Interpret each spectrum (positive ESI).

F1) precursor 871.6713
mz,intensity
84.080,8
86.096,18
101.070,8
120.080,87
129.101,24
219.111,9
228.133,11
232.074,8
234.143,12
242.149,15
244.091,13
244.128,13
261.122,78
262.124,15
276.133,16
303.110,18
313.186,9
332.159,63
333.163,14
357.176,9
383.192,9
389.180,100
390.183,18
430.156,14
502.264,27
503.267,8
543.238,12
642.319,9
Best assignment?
Fragments with one fitting formula: 101.070 C4H9N2O+, 86.096 C5H12N+, 84.080 C5H10N+. Often a marker: 86.096 (leucine or isoleucine immonium); isomers are possible. No confident formula. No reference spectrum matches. tR 332 s.

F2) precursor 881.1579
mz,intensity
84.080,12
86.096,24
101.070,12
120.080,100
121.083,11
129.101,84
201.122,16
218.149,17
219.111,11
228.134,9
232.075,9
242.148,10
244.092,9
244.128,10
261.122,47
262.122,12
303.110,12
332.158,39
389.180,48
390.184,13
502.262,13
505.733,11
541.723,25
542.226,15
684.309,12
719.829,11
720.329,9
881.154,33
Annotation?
Fragments with one fitting formula: 101.070 C4H9N2O+, 86.096 C5H12N+, 84.080 C5H10N+. Often a marker: 86.096 (leucine or isoleucine immonium); isomers are possible. No confident formula. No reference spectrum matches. tR 333 s.

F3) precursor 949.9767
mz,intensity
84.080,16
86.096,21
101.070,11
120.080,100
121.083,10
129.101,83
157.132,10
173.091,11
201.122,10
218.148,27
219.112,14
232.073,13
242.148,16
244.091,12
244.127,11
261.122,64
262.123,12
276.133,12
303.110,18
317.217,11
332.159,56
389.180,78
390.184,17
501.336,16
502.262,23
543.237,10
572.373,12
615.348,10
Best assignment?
Fragments with one fitting formula: 173.091 C7H13N2O3+, 101.070 C4H9N2O+, 86.096 C5H12N+, 84.080 C5H10N+. Often a marker: 86.096 (leucine or isoleucine immonium), 84.080 (lysine or pipecolate immonium); isomers are possible. No confident formula. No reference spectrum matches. tR 335 s.

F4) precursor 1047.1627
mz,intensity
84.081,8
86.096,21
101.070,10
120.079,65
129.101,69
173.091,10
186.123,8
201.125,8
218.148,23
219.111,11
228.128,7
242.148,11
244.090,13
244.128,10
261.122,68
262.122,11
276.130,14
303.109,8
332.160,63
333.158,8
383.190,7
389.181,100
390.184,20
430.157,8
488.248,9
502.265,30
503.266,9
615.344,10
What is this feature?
Fragments with one fitting formula: 173.091 C7H13N2O3+, 101.070 C4H9N2O+, 86.096 C5H12N+, 84.081 C5H10N+. Often a marker: 86.096 (leucine or isoleucine immonium); isomers are possible. No confident formula. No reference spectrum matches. tR 336 s.

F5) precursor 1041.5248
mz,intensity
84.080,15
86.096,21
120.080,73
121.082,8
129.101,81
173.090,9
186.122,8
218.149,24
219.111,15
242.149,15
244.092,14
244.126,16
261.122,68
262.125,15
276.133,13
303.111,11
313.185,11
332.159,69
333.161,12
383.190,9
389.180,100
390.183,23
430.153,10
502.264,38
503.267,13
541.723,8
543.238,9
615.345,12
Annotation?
Fragments with one fitting formula: 86.096 C5H12N+, 84.080 C5H10N+. Often a marker: 86.096 (leucine or isoleucine immonium), 84.080 (lysine or pipecolate immonium); isomers are possible. No confident formula. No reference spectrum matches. tR 336 s.

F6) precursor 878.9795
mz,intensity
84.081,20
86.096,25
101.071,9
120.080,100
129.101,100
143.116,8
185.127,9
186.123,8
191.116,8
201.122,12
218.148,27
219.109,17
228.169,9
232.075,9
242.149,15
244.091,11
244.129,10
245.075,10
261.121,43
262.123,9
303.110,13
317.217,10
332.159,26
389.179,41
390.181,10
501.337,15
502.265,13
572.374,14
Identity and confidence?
Fragments with one fitting formula: 101.071 C4H9N2O+, 86.096 C5H12N+, 84.081 C5H10N+. Often a marker: 86.096 (leucine or isoleucine immonium), 84.081 (lysine or pipecolate immonium); isomers are possible. No confident formula. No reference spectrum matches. tR 338 s.

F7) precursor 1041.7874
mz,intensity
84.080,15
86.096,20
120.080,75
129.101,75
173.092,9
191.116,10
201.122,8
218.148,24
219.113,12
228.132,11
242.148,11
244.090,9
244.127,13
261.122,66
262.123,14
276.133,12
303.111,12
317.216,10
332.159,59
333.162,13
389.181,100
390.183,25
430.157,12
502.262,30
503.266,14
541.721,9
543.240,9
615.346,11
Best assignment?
Fragments with one fitting formula: 86.096 C5H12N+, 84.080 C5H10N+. Often a marker: 86.096 (leucine or isoleucine immonium); isomers are possible. No confident formula. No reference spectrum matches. tR 339 s.

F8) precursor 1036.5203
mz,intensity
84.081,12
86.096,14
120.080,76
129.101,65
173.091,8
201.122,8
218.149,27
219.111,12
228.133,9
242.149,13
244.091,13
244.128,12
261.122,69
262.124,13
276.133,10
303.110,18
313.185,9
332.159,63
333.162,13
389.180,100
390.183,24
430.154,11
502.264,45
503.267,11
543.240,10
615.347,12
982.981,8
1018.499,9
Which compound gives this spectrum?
Fragments with one fitting formula: 173.091 C7H13N2O3+, 86.096 C5H12N+, 84.081 C5H10N+. No confident formula. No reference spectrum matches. tR 339 s.

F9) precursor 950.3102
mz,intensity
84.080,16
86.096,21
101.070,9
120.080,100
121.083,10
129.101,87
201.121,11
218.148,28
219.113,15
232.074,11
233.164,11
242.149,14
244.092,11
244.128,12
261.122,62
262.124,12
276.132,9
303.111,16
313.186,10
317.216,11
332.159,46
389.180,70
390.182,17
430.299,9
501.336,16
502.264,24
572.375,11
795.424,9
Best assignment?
Fragments with one fitting formula: 101.070 C4H9N2O+, 86.096 C5H12N+, 84.080 C5H10N+. Often a marker: 86.096 (leucine or isoleucine immonium), 84.080 (lysine or pipecolate immonium); isomers are possible. No confident formula. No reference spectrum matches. tR 340 s.

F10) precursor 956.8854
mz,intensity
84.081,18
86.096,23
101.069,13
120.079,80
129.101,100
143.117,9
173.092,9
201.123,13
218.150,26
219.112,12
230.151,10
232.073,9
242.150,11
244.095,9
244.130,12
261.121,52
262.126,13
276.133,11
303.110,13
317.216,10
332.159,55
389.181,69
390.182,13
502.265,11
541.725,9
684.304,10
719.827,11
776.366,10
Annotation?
Fragments with one fitting formula: 101.069 C4H9N2O+, 86.096 C5H12N+, 84.081 C5H10N+. Often a marker: 86.096 (leucine or isoleucine immonium), 84.081 (lysine or pipecolate immonium); isomers are possible. No confident formula. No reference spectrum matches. tR 341 s.

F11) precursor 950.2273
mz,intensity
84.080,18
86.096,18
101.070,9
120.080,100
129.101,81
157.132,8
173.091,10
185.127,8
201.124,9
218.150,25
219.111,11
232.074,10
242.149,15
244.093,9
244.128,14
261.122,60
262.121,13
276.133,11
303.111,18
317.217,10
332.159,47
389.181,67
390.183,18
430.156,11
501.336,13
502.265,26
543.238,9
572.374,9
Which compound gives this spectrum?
Fragments with one fitting formula: 173.091 C7H13N2O3+, 101.070 C4H9N2O+, 86.096 C5H12N+, 84.080 C5H10N+. Often a marker: 86.096 (leucine or isoleucine immonium), 84.080 (lysine or pipecolate immonium); isomers are possible. No confident formula. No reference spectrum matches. tR 341 s.

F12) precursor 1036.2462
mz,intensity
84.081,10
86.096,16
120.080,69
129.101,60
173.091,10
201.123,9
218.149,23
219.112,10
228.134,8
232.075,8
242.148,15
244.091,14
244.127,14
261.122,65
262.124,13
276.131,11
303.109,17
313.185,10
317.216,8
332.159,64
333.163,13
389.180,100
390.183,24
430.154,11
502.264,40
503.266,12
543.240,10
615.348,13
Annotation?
Fragments with one fitting formula: 86.096 C5H12N+, 84.081 C5H10N+. Often a marker: 86.096 (leucine or isoleucine immonium); isomers are possible. No confident formula. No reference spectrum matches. tR 341 s.

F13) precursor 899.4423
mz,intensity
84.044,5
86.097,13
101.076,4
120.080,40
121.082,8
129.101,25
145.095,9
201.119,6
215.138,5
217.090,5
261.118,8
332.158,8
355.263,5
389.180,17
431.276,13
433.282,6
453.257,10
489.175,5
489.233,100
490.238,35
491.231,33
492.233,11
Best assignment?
Fragments with one fitting formula: 86.097 C5H12N+, 84.044 C4H6NO+. No confident formula. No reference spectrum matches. tR 343 s.

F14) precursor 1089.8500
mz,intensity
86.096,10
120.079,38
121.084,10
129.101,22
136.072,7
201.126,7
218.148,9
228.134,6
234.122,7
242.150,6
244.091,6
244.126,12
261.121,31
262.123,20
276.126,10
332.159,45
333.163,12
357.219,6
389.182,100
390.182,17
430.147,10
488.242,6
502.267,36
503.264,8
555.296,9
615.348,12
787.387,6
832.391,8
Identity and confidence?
Fragments with one fitting formula: 86.096 C5H12N+. No confident formula. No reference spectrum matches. tR 348 s.

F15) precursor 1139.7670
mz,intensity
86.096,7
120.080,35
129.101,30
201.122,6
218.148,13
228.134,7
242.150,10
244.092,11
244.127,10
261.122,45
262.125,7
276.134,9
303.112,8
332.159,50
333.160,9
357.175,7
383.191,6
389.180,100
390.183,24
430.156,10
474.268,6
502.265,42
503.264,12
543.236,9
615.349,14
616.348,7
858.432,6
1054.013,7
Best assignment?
Fragments with one fitting formula: 86.096 C5H12N+. No confident formula. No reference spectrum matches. tR 349 s.

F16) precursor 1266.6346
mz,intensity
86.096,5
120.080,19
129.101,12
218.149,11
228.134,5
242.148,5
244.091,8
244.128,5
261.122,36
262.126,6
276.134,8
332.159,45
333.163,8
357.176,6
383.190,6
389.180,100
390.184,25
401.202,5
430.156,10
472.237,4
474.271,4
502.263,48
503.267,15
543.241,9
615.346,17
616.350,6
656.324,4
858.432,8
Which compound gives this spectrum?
Fragments with one fitting formula: 86.096 C5H12N+. No confident formula. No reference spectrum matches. tR 350 s.

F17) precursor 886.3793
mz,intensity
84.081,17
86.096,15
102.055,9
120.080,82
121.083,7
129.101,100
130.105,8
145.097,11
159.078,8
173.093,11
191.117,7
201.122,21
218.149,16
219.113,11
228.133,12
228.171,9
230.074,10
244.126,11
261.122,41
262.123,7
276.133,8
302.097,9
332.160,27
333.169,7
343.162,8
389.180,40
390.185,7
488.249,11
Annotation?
Fragments with one fitting formula: 102.055 C4H8NO2+, 86.096 C5H12N+, 84.081 C5H10N+. Often a marker: 84.081 (lysine or pipecolate immonium); isomers are possible. No confident formula. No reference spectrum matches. tR 352 s.

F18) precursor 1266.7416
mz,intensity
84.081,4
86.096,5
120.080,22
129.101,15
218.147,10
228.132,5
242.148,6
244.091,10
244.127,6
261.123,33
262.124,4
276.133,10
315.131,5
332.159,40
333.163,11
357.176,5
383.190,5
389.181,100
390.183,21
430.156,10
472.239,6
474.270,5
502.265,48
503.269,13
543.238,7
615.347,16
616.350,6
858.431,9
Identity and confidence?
Fragments with one fitting formula: 86.096 C5H12N+. No confident formula. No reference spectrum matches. tR 353 s.

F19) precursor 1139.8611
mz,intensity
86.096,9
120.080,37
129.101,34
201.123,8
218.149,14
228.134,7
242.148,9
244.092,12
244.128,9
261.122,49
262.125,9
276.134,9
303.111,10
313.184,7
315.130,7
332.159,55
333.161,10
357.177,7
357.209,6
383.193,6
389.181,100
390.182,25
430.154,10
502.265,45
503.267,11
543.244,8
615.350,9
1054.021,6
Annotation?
Fragments with one fitting formula: 86.096 C5H12N+. No confident formula. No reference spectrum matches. tR 354 s.

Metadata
Source given for the study: food metagenome
Acquired on: maXis
Material: african catfish
Setting: food
Food type: Catfish_cooked_NS_as_to_cooking_method
Extract: ethanol
Method: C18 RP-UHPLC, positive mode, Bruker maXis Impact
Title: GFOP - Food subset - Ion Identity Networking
